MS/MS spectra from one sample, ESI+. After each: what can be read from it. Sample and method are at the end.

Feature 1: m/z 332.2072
[131.086,24] "C10H11+";[145.101,17] "C11H13+";[159.081,8] "C11H11O+";[163.112,11] "C11H15O+"
[173.096,36] "C12H13O+";[191.107,100];[201.091,31] "C13H13O2+";[205.123,47] "C13H17O2+"
[219.102,33] "C13H15O3+";[223.133,24] "C13H19O3+";[233.117,83] "C14H17O3+ (loss of C2H13NO3)";[251.128,61] "C14H19O4+ (loss of C2H11NO2)"
[265.144,23] "C15H21O4+ (loss of CH9NO2)";[301.164,93] "C15H25O6+ (loss of CH5N)"
C16H30NO6+; most likely C16H26O6 as [M+NH4]+. No structure assigned. Estimated probability 0.99. Elutes at 9.4 min.

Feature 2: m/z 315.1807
[131.086,24] "C10H11+";[145.101,24] "C11H13+";[149.096,7] "C10H13O+";[163.112,16] "C11H15O+"
[173.096,36] "C12H13O+";[191.107,100];[201.091,11] "C13H13O2+";[205.123,45] "C13H17O2+"
[219.102,10] "C13H15O3+ (loss of C3H12O3)";[223.133,30] "C13H19O3+ (loss of C3H8O3)";[233.117,17] "C14H17O3+ (loss of C2H10O3)";[251.128,18] "C14H19O4+ (loss of C2H8O2)"
[254.248,8];[301.164,11] "C15H25O6+ (loss of CH2)"
C16H27O6+; most likely C16H26O6 as [M+H]+. No structure assigned. Estimated probability 0.91. Elutes at 9.4 min.

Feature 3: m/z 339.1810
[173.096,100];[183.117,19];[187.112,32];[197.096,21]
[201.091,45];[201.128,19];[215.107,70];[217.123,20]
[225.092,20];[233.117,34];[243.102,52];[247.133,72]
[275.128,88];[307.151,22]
Formula candidates: C18H27O6+ (score 0.33, explains 75%). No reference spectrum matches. Elutes at 9.3 min.

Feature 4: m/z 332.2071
[131.086,10] "C10H11+";[145.101,10] "C11H13+";[163.112,7] "C11H15O+";[173.096,22] "C12H13O+"
[191.107,100];[205.123,28] "C13H17O2+";[223.133,54] "C13H19O3+";[233.117,5] "C14H17O3+ (loss of C2H13NO3)"
[255.159,32] "C14H23O4+ (loss of C2H7NO2)";[301.164,21] "C15H25O6+ (loss of CH5N)"
C16H30NO6+; most likely C16H26O6 as [M+NH4]+. No structure assigned. Estimated probability 0.97. Elutes at 9.3 min.

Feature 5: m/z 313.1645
[119.086,10] "C9H11+";[143.086,8] "C11H11+";[147.080,33] "C10H11O+";[161.096,40] "C11H13O+"
[171.080,19] "C12H11O+";[175.075,10];[179.107,14] "C11H15O2+";[189.091,100]
[193.122,13] "C12H17O2+";[203.107,8] "C13H15O2+";[217.086,28] "C13H13O3+ (loss of C3H12O3)";[221.117,83] "C13H17O3+ (loss of C3H8O3)"
[249.112,28] "C14H17O4+ (loss of C2H8O2)";[253.143,13] "C14H21O4+ (loss of C2H4O2)"
C16H25O6+; most likely C16H24O6 as [M+H]+. No structure assigned. Estimated probability 0.97. Elutes at 9.2 min.

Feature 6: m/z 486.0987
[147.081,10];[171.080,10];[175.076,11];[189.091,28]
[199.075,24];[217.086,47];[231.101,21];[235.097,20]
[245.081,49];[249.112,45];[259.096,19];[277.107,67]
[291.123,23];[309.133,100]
No confident formula. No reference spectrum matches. Elutes at 9.2 min.

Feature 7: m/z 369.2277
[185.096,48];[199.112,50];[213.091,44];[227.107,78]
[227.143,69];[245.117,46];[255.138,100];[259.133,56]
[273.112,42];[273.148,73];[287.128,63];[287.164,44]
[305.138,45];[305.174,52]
C20H33O6+; most likely C20H32O6 as [M+H]+. No structure assigned. Much of the strong signal is not assigned to this ion. Elutes at 9.2 min.

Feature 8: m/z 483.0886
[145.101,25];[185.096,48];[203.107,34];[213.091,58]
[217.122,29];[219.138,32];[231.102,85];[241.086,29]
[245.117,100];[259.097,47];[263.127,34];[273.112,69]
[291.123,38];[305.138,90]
Fragments with one fitting formula: 145.101 C11H13+. No confident formula. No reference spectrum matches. Elutes at 9.5 min.

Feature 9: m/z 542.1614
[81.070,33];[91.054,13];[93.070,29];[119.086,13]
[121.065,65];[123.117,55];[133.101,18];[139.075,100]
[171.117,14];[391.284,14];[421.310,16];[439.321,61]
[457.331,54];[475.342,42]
Fragments with one fitting formula: 171.117 C13H15+, 133.101 C10H13+, 123.117 C9H15+, 121.065 C8H9O+, 119.086 C9H11+, 93.070 C7H9+, 91.054 C7H7+, 81.070 C6H9+. No confident formula. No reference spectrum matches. Elutes at 9.3 min.

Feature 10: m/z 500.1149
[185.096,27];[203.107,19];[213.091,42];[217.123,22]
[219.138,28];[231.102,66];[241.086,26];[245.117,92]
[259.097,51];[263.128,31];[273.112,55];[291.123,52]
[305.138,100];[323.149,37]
No confident formula. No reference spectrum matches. Elutes at 9.4 min.

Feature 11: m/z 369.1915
[185.132,12] "C14H17+";[195.117,12] "C15H15+";[199.112,11] "C14H15O+";[209.133,29] "C16H17+"
[213.127,17];[227.143,52] "C16H19O+";[237.127,28] "C17H17O+";[245.154,24] "C16H21O2+"
[255.138,100] "C17H19O2+";[259.169,15] "C17H23O2+";[273.148,71] "C17H21O3+ (loss of C2H8O4)";[287.163,40] "C18H23O3+ (loss of CH6O4)"
[305.174,57] "C18H25O4+ (loss of CH2O2 + H2O)";[319.190,25]
C19H29O7+; most likely C19H28O7 as [M+H]+. No structure assigned. Estimated probability 0.82. Elutes at 9.2 min.

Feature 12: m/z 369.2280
[185.132,20] "C14H17+";[199.112,23] "C14H15O+";[209.133,41];[213.127,26]
[227.143,73];[237.128,26] "C17H17O+";[245.154,32];[255.138,84] "C17H19O2+"
[259.169,24] "C17H23O2+";[273.149,100] "C17H21O3+ (loss of C3H12O3)";[287.164,35] "C18H23O3+ (loss of C2H10O3)";[291.158,20] "C17H23O4+ (loss of C3H10O2)"
[305.174,94] "C18H25O4+ (loss of C2H8O2)";[319.191,19] "C19H27O4+ (loss of CH6O2)"
C20H33O6+; most likely C20H32O6 as [M+H]+. No structure assigned. Estimated probability 0.80. Elutes at 9.4 min.

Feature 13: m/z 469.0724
[157.065,24] "C11H9O+";[171.081,57] "C12H11O+";[189.091,38] "C12H13O2+";[199.075,82] "C13H11O2+"
[217.086,79] "C13H13O3+";[227.071,100] "C14H11O3+";[231.102,98] "C14H15O3+";[235.095,26]
[245.081,63] "C14H13O4+";[249.112,40] "C14H17O4+";[259.097,61] "C15H15O4+";[277.107,85] "C15H17O5+"
[291.122,38] "C16H19O5+";[309.134,44]
Ion formula probably C21H22ClO8S+. Estimated probability 0.56. Elutes at 9.3 min.

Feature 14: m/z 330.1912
[143.085,9] "C11H11+";[147.080,22] "C10H11O+";[161.096,24] "C11H13O+";[171.080,25] "C12H11O+"
[175.075,12] "C11H11O2+";[189.091,100];[193.122,8] "C12H17O2+";[203.107,13] "C13H15O2+"
[217.086,53] "C13H13O3+";[221.117,98] "C13H17O3+";[231.102,9] "C14H15O3+ (loss of C2H13NO3)";[249.112,61] "C14H17O4+ (loss of C2H11NO2)"
[253.143,50] "C14H21O4+ (loss of C2H7NO2)";[281.138,18] "C15H21O5+ (loss of CH7NO)"
C16H28NO6+; most likely C16H24O6 as [M+NH4]+. No structure assigned. Estimated probability 0.99. Elutes at 9.3 min.

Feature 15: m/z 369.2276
[171.080,13] "C12H11O+";[185.132,16] "C14H17+";[195.117,27] "C15H15+";[209.132,33]
[213.127,19];[227.143,67];[237.127,53] "C17H17O+";[245.153,14]
[255.138,100] "C17H19O2+";[259.169,14] "C17H23O2+";[273.148,46] "C17H21O3+ (loss of C3H12O3)";[287.164,36] "C18H23O3+ (loss of C2H10O3)"
[305.174,26] "C18H25O4+ (loss of C2H8O2)";[319.190,20] "C19H27O4+ (loss of CH6O2)"
C20H33O6+; most likely C20H32O6 as [M+H]+. No structure assigned. Estimated probability 0.82. Elutes at 9.1 min.

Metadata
Source given for the study: environmental samples
MS platform: Q Exactive
Preparation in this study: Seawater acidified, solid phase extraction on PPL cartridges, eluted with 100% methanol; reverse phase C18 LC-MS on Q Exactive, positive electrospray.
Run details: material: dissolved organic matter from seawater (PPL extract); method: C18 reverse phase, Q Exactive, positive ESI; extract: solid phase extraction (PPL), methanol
Project: Lab ETNP 2017 and 2018
